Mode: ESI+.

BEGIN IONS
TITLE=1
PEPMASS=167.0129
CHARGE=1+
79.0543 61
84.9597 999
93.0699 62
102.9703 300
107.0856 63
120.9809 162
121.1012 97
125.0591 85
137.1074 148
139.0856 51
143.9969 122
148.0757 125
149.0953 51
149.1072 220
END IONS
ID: Likely inorganic or metal-containing ion. This scan alone may not settle the call. It comes off at 2.3 min.

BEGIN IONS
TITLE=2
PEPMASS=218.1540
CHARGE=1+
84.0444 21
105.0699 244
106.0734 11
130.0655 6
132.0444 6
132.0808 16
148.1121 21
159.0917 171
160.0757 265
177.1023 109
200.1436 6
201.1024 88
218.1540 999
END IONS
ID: Likely formula C14H19NO ([M+H]+, ion C14H20NO+). Class: Benzene and substituted derivatives. It comes off at 2.1 min.
Fragment ions: 84.0444 = C4H6NO+; 105.0699 = C8H9+; 132.0808 = C9H10N+ loss of C5H10O; 148.1121 = C10H14N+ loss of C4H6O; 160.0757 = C10H10NO+ loss of C4H10; 218.1540 = precursor

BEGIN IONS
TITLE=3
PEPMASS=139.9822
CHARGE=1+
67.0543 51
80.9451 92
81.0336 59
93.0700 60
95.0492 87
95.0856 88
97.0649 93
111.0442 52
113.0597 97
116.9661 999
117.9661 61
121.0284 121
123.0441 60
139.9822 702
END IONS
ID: No confident match or formula. It comes off at 2.0 min.

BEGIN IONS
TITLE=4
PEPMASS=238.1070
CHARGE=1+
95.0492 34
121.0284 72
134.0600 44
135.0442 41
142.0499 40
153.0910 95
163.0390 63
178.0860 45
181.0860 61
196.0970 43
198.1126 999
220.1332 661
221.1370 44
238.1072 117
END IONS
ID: Ion formula probably C12H16NO4+. It comes off at 2.0 min.
Fragment ions: 121.0284 = C7H5O2+; 134.0600 = C8H8NO+; 135.0442 = C8H7O2+; 142.0499 = C6H8NO3+ loss of C6H8O; 153.0910 = C9H13O2+ loss of C3H3NO2; 163.0390 = C9H7O3+ loss of C3H9NO; 178.0860 = C10H12NO2+ loss of C2H4O2; 181.0860 = C10H13O3+ loss of C2H3NO; 196.0970 = C10H14NO3+ loss of C2H2O; 238.1072 = precursor

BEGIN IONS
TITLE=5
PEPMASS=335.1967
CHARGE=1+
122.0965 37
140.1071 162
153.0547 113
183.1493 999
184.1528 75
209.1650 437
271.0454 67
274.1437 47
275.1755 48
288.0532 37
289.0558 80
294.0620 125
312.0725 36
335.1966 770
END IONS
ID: Likely formula C18H26N2O4 ([M+H]+, ion C18H27N2O4+). It comes off at 2.3 min.
Fragment ions: 140.1071 = C8H14NO+; 153.0547 = C8H9O3+; 183.1493 = C10H19N2O+; 209.1650 = C12H21N2O+; 274.1437 = C16H20NO3+ loss of C2H7NO; 275.1755 = C16H23N2O2+ loss of C2H4O2; 335.1966 = precursor

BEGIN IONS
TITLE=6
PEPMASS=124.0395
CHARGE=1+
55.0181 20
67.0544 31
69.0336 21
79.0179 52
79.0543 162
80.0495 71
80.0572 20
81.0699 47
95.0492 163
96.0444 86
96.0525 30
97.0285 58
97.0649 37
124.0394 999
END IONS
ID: Composition C6H6NO2+; not identified further. This scan alone may not settle the call. It comes off at 2.3 min.

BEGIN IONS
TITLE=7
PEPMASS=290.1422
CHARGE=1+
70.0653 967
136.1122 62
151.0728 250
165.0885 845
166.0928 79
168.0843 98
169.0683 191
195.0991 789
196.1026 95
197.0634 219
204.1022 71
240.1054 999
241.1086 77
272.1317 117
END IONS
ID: Ion formula probably C16H21ClN3+. The call may need more than this one scan. Much of the strong signal is not assigned to this ion. It comes off at 2.3 min.

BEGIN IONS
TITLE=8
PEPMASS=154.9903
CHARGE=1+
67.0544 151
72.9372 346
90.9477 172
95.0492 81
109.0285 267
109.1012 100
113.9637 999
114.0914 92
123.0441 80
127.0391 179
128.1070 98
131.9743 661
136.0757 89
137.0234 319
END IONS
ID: Likely iron adduct ion: FeC4H7N2O+. It comes off at 2.1 min.

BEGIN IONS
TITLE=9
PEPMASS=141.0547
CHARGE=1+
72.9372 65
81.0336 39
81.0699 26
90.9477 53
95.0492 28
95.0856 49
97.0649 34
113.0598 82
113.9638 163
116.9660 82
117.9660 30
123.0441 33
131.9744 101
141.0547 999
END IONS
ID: Ion formula probably C7H9O3+. It comes off at 2.0 min.

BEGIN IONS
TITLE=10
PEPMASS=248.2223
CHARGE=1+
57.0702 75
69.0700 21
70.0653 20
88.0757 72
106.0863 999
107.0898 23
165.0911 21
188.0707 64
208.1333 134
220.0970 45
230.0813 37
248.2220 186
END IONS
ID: Formula candidates: C13H30NO3+ 0.53. Assuming C13H30NO3+: fragment formulas: 106.0863 C4H12NO2+, 88.0757 C4H10NO+, 57.0702 C4H9+. It comes off at 2.2 min.

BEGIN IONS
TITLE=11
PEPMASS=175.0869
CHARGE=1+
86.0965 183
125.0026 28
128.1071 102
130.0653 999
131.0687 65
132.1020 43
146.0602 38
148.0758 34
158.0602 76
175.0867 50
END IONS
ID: [M+H]+ of C10H10N2O; best candidate, uncertain: indole-3-acetamide, NC(=O)Cc1c[nH]c2ccccc12. Class: Indoles and derivatives. It comes off at 2.3 min.
Fragment ions: 130.0653 = C9H8N+ loss of CH3NO; 158.0602 = C10H8NO+ loss of NH3; 175.0867 = precursor
Chance of each structure for C10H10N2O [M+H]+: indole-3-acetamide, NC(=O)Cc1c[nH]c2ccccc12: 0.65; N-(1H-indol-3-ylmethyl)formamide, O=CNCc1c[nH]c2ccccc12: 0.06; none of these: 0.29

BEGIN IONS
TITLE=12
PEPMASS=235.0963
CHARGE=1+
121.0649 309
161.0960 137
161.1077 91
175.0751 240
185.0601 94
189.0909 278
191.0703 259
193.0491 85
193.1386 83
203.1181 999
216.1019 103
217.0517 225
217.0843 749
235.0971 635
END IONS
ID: Likely formula C13H14O4 ([M+H]+, ion C13H15O4+). It comes off at 2.3 min.

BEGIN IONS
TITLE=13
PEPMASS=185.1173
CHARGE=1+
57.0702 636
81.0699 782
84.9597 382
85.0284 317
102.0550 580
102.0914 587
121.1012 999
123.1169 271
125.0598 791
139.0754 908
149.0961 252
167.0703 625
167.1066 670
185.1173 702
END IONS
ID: Likely formula C10H16O3 ([M+H]+, ion C10H17O3+). It comes off at 2.0 min.
Fragment ions: 57.0702 = C4H9+; 81.0699 = C6H9+; 85.0284 = C4H5O2+; 121.1012 = C9H13+ loss of CH2O2 + H2O; 123.1169 = C9H15+ loss of CH2O3; 125.0598 = C7H9O2+ loss of C3H8O; 139.0754 = C8H11O2+ loss of C2H6O; 149.0961 = C10H13O+ loss of 2 H2O; 167.1066 = C10H15O2+ loss of H2O; 185.1173 = precursor

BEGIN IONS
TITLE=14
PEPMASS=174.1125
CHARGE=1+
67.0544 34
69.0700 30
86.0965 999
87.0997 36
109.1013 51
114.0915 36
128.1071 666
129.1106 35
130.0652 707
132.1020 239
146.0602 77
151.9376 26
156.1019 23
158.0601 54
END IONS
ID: Tentatively N-acetyl-l-leucine, CC(=O)NC(CC(C)C)C(=O)O or a related isomer (C8H15NO3, [M+H]+). Class: Carboxylic acids and derivatives. It comes off at 2.2 min.
Fragment ions: 86.0965 = C5H12N+ loss of C3H4O3; 128.1071 = C7H14NO+ loss of CH2O2; 132.1020 = C6H14NO2+ loss of C2H2O
Chance of each structure for C8H15NO3 [M+H]+: N-acetyl-l-leucine, CC(=O)NC(CC(C)C)C(=O)O: 0.61; N-Acetyl-allo-isoleucine, CCC(C)C(NC(C)=O)C(=O)O: 0.06; N-acetyl-d-norleucine, CCCCC(NC(C)=O)C(=O)O: 0.06; none of these: 0.27

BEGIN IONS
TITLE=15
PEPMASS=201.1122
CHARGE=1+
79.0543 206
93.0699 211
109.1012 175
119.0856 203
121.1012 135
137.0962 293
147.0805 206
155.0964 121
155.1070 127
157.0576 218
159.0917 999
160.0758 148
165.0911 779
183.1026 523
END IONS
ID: Neutral losses: H2O to 183.1026, 2 H2O to 165.0911, 3 H2O to 147.0805, CH2O2 + H2O to 137.0962. Small ions: 159.0917 C10H11N2+, 155.1070 C9H15O2+, 137.0962 C9H13O+, 121.1012 C9H13+, 109.1012 C8H13+, 93.0699 C7H9+, 79.0543 C6H7+. It comes off at 2.2 min.

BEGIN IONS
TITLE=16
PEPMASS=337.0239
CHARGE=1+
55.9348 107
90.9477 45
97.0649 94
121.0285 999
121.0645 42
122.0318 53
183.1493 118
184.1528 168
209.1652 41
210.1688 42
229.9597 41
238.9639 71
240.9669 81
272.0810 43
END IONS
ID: Likely iron adduct ion: FeC13H15NO6+. This scan alone may not settle the call. It comes off at 2.1 min.

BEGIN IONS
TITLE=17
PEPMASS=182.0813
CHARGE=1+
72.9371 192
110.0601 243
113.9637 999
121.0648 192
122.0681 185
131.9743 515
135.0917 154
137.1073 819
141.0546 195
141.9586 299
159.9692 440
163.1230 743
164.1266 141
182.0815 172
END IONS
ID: Likely formula C9H11NO3 ([M+H]+, ion C9H12NO3+). Much of the strong signal is not assigned to this ion. It comes off at 2.1 min.

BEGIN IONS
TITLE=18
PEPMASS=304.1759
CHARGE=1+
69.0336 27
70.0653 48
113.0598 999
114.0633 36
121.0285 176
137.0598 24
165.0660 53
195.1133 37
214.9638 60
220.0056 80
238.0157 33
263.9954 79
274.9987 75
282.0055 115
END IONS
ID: [M+NH4]+ of C14H22O6; best candidate, uncertain: C=C(C)C(=O)OCCOCCOCCOC(=O)C(=C)C. Class: Carboxylic acids and derivatives. It comes off at 1.9 min.
Fragment ions: 113.0598 = C6H9O2+; 121.0285 = C7H5O2+
Chance of each structure for C14H22O6 [M+NH4]+: C=C(C)C(=O)OCCOCCOCCOC(=O)C(=C)C: 0.68; none of these: 0.32

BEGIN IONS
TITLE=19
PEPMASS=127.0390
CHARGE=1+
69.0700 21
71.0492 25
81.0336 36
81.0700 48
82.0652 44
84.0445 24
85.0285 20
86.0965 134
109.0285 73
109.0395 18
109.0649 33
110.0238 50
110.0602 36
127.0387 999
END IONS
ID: Neutral losses: H2O to 109.0285, C2H2O to 85.0285, CH2O2 to 81.0336. Small ions: 109.0285 C6H5O2+, 85.0285 C4H5O2+, 81.0336 C5H5O+, 71.0492 C4H7O+. It comes off at 2.3 min.

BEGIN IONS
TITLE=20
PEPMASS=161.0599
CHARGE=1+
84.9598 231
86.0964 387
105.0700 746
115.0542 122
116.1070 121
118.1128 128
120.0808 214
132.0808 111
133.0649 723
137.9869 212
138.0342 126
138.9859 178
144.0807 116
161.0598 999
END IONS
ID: Neutral losses: CO to 133.0649, CH2O2 to 115.0542. Small ions: 115.0542 C9H7+, 105.0700 C8H9+, 86.0964 C5H12N+. It comes off at 2.0 min.

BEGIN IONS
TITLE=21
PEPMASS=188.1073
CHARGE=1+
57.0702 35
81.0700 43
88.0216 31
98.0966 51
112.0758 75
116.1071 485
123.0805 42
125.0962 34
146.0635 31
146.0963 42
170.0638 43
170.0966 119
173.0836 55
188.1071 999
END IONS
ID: Composition C12H14NO+; not identified further. It comes off at 2.1 min.

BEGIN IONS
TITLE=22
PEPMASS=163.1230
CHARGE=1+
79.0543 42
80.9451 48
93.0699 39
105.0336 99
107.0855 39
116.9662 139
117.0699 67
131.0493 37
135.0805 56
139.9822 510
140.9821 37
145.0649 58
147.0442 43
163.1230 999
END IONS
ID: Composition C10H15N2+; not identified further. This ion alone may not settle the call. It comes off at 2.0 min.

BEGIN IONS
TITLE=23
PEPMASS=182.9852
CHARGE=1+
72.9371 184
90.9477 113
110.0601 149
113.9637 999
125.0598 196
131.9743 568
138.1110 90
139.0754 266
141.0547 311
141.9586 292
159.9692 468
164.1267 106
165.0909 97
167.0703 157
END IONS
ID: Likely iron adduct ion: FeC5H7N2O2+. It comes off at 2.1 min.

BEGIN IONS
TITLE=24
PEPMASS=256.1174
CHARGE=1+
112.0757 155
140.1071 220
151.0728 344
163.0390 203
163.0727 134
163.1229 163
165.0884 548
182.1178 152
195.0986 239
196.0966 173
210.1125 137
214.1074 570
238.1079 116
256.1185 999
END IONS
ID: Composition C12H18NO5+; not identified further. This scan alone may not settle the call. It comes off at 2.3 min.
Fragment ions: 112.0757 = C6H10NO+; 140.1071 = C8H14NO+; 163.0390 = C9H7O3+ loss of C3H11NO2; 182.1178 = C10H16NO2+ loss of C2H2O3; 196.0966 = C10H14NO3+ loss of C2H4O2; 210.1125 = C11H16NO3+ loss of CH2O2; 214.1074 = C10H16NO4+ loss of C2H2O; 238.1079 = C12H16NO4+ loss of H2O; 256.1185 = precursor

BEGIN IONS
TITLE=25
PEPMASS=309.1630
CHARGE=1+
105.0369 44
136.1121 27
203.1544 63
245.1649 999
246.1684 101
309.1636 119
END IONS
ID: Ion formula probably C16H25N2O2S+. It comes off at 2.0 min.
Fragment ions: 105.0369 = C4H9OS+; 203.1544 = C13H19N2+; 245.1649 = C15H21N2O+ loss of CH4OS; 309.1636 = precursor

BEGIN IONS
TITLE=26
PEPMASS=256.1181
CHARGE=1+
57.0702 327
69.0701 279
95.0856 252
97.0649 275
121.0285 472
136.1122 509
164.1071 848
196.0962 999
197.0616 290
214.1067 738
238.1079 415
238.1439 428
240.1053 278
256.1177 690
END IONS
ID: Ion formula probably C12H18NO5+. It comes off at 1.9 min.
Fragment ions: 57.0702 = C4H9+; 69.0701 = C5H9+; 95.0856 = C7H11+; 97.0649 = C6H9O+; 121.0285 = C7H5O2+; 136.1122 = C9H14N+; 164.1071 = C10H14NO+ loss of C2H4O4; 196.0962 = C10H14NO3+ loss of C2H4O2; 214.1067 = C10H16NO4+ loss of C2H2O; 238.1079 = C12H16NO4+ loss of H2O; 256.1177 = precursor
Chance of each structure for C12H17NO5 [M+H]+: Rubrobramide, CC(C)CC12NC(=O)C3(O)C(=O)CC(C)(OC13)O2: 0.10; CCC(C)C12NC(=O)C3(O)C(=O)CC(C)(OC31)O2: 0.04; none of these: 0.86

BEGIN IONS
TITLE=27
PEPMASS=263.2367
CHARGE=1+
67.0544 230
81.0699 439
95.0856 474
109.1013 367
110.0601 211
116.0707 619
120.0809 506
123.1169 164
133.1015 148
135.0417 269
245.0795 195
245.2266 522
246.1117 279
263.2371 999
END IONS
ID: Neutral losses: H2O to 245.2266. Small ions: 133.1015 C10H13+, 123.1169 C9H15+, 109.1013 C8H13+, 95.0856 C7H11+, 81.0699 C6H9+, 67.0544 C5H7+. It comes off at 2.2 min.

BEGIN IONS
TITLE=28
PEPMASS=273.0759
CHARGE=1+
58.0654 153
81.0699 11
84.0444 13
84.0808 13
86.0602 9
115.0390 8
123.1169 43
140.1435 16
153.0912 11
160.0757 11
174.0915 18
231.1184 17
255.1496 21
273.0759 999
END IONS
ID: Ion formula probably C15H13O5+. It comes off at 2.2 min.

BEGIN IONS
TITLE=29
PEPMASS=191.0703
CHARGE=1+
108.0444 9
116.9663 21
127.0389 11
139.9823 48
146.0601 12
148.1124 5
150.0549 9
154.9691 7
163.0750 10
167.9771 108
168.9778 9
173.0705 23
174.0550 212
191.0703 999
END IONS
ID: Ion formula probably C11H11O3+. This scan alone may not settle the call. It comes off at 2.0 min.

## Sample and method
Organism or sample type: Alternaria
Mass spectrometer: Q Exactive
Material: fungal culture extract
Time: 3 weeks
Extract: ethyl acetate
Method: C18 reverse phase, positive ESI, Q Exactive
Study: Chemical and Genetic Fungal Diversity
Tags: LCMS, ALTERNARIA
Accession: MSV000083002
